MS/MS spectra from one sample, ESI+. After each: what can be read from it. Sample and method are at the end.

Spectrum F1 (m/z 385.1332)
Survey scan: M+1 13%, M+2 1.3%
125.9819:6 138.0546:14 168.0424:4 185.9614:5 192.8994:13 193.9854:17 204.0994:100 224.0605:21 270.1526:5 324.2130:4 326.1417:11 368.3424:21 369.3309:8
Tentative composition C14H25O12+. This ion alone may not settle the call. (p = 0.53). Elutes at 814 s. Collision energy 35.

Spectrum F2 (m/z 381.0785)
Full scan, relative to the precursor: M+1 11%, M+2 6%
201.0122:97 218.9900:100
Tentative composition C12H22KO11+. This ion alone may not settle the call. (p = 0.77). Elutes at 808 s. Collision energy 35.
Annotated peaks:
218.9900 C5H8KO7+

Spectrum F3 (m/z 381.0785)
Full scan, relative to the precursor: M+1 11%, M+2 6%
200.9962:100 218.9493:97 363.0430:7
Tentative composition C12H22KO11+. This ion alone may not settle the call. Elutes at 809 s. Collision energy 35.

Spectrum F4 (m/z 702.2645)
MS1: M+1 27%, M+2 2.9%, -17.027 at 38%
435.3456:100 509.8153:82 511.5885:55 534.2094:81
Tentative composition C24H48NO22+. This ion alone may not settle the call. Much of the strong signal is not assigned to this ion. Elutes at 810 s. Collision energy 35.

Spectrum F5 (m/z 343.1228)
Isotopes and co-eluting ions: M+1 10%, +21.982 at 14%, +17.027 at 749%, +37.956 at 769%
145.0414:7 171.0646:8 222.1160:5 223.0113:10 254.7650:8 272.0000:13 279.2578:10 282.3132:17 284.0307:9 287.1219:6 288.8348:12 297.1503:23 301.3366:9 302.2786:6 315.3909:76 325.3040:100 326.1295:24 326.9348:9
The ion is C12H23O11+. This scan alone may not settle the call. Much of the strong signal is not assigned to this ion. Elutes at 800 s. Collision energy 35.

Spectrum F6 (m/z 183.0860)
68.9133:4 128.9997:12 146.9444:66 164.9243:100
Tentative composition C6H15O6+. This scan alone may not settle the call. Much of the strong signal is not assigned to this ion. The spectrum may be mixed. Elutes at 802 s. Collision energy 35.

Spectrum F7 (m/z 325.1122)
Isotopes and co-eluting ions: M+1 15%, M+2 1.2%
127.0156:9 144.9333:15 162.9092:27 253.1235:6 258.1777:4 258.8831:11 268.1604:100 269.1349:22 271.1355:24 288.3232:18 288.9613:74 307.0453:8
Tentative composition C12H21O10+. This ion alone may not settle the call. Much of the strong signal is not assigned to this ion. Elutes at 801 s. Collision energy 35.

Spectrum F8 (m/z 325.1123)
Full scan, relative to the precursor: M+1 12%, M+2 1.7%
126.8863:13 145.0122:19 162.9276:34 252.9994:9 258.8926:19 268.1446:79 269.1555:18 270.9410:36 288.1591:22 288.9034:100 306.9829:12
Tentative composition C12H21O10+. This ion alone may not settle the call. Much of the strong signal is not assigned to this ion. Elutes at 797 s. Collision energy 35.

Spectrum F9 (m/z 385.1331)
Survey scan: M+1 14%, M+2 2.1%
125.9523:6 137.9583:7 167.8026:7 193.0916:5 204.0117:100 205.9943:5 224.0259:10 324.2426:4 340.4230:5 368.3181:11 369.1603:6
Tentative composition C14H25O12+. This scan alone may not settle the call. (p = 0.89). Elutes at 816 s. Collision energy 35.

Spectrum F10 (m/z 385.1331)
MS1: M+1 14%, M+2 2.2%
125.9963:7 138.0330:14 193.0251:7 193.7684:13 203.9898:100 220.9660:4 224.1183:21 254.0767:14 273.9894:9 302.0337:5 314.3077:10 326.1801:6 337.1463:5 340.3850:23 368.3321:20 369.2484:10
Tentative composition C14H25O12+. This ion alone may not settle the call. Elutes at 812 s. Collision energy 35.

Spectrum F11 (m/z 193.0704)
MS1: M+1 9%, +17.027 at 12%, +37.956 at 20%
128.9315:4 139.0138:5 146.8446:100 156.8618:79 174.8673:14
Tentative composition C7H13O6+. This scan alone may not settle the call. Much of the strong signal is not assigned to this ion. Elutes at 804 s. Collision energy 35.

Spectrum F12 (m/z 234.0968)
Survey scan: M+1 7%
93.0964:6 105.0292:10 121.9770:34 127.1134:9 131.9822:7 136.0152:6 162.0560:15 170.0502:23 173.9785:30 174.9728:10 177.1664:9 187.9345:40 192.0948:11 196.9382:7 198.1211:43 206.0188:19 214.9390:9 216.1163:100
Tentative composition C9H16NO6+. This ion alone may not settle the call. Much of the strong signal is not assigned to this ion. Elutes at 813 s. Collision energy 35.

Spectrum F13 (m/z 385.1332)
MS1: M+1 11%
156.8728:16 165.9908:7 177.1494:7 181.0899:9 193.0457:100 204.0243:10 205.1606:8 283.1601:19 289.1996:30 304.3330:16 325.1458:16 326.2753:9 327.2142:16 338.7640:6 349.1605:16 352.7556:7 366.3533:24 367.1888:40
Tentative composition C14H25O12+. This ion alone may not settle the call. Much of the strong signal is not assigned to this ion. Elutes at 804 s. Collision energy 35.

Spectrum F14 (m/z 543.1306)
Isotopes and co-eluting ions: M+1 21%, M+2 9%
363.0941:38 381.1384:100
Ion C21H28NaO15+, likely [M+Na]+ of C21H28O15; structure open. This scan alone may not settle the call. (p = 0.89). Elutes at 810 s. Collision energy 35.

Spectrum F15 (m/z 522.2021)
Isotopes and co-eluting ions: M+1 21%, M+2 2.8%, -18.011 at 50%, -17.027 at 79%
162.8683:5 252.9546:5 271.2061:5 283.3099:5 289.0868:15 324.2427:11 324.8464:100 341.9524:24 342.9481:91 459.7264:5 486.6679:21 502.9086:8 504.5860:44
The ion is C18H36NO16+. This scan alone may not settle the call. Much of the strong signal is not assigned to this ion. Elutes at 789 s. Collision energy 35.

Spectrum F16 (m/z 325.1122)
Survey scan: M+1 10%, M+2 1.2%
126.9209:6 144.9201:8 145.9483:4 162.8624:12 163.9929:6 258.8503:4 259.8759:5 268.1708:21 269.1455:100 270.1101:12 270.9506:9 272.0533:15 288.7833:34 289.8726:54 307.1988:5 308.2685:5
Tentative composition C12H21O10+. This ion alone may not settle the call. Much of the strong signal is not assigned to this ion. Elutes at 782 s. Collision energy 35.

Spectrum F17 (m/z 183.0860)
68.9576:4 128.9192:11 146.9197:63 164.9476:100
Tentative composition C6H15O6+. This scan alone may not settle the call. Much of the strong signal is not assigned to this ion. The spectrum may be mixed. Elutes at 801 s. Collision energy 35.

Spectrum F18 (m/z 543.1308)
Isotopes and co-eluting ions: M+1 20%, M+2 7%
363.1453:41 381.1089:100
The ion is C21H28NaO15+. This scan alone may not settle the call. Much of the strong signal is not assigned to this ion. Elutes at 809 s. Collision energy 35.

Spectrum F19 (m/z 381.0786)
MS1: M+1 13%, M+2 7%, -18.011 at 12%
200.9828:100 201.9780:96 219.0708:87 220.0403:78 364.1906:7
Tentative composition C15H18NaO10+. This scan alone may not settle the call. Much of the strong signal is not assigned to this ion. Elutes at 786 s. Collision energy 35.

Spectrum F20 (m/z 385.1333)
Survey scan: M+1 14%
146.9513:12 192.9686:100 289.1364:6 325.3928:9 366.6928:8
Tentative composition C14H25O12+. This ion alone may not settle the call. Much of the strong signal is not assigned to this ion. Elutes at 806 s. Collision energy 35.

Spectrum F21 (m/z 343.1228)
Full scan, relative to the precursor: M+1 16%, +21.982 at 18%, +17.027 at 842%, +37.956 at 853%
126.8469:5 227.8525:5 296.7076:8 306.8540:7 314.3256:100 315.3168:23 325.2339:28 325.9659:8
The ion is C12H23O11+. This scan alone may not settle the call. Much of the strong signal is not assigned to this ion. Elutes at 803 s. Collision energy 35.

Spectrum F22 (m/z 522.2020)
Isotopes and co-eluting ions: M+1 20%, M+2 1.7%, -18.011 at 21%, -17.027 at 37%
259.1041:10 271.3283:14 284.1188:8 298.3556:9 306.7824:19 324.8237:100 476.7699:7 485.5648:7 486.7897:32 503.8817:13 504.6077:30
The ion is C18H36NO16+. This scan alone may not settle the call. Much of the strong signal is not assigned to this ion. Elutes at 793 s. Collision energy 35.

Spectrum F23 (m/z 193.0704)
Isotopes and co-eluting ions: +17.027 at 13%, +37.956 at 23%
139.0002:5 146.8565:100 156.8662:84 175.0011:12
Tentative composition C7H13O6+. This scan alone may not settle the call. Much of the strong signal is not assigned to this ion. Elutes at 803 s. Collision energy 35.

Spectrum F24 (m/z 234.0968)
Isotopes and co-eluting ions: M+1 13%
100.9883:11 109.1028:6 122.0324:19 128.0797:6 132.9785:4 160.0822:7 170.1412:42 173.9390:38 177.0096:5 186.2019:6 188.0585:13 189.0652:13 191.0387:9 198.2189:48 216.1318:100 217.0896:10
Tentative composition C9H16NO6+. This ion alone may not settle the call. Much of the strong signal is not assigned to this ion. Elutes at 810 s. Collision energy 35.

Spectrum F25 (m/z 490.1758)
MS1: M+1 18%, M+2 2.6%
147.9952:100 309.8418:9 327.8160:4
Formula candidates: C21H34NO8P2+ 0.43. Elutes at 790 s. Collision energy 35.

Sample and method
Listed for the study as a whole: Petroselinum crispum, blank sample
Acquired on: LTQ-FT (Thermo Fisher Scientific)
Sample: cultivar: Paramount; tissue: shoot; organism: Petroselinum crispum; treatment: greenhouse grown
Data set: LC-MS analysis of parsley
